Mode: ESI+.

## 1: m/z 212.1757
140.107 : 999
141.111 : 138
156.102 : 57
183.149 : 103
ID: Ranked ion formulas (unconfirmed): C11H22N3O+ (51% of fragment height). tR 0.4 min.

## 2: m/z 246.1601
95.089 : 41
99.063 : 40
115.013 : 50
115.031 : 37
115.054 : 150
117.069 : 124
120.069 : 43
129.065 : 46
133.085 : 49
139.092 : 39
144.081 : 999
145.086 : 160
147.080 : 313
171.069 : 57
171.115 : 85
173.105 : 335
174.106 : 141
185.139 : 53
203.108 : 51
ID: By mass alone: 144.081 C10H10N+, 115.054 C9H7+. tR 2.3 min.

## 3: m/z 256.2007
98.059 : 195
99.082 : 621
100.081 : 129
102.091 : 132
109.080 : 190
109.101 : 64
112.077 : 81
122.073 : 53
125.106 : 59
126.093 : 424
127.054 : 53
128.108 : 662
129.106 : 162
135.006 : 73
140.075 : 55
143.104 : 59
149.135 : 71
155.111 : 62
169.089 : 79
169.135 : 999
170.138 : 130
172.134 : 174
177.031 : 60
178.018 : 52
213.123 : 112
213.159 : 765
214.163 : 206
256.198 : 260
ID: By mass alone: 172.134 C9H18NO2+, 112.077 C6H10NO+, 109.101 C8H13+, 99.082 C6H11O+. tR 2.5 min.

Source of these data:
Source given for the study: animalia
MS platform: maXis
Preparation in this study: Bile extracts, positive mode LC-MS/MS on a Bruker maXis instrument.
Material: bile
Method: positive mode LC-MS/MS, maXis
Title: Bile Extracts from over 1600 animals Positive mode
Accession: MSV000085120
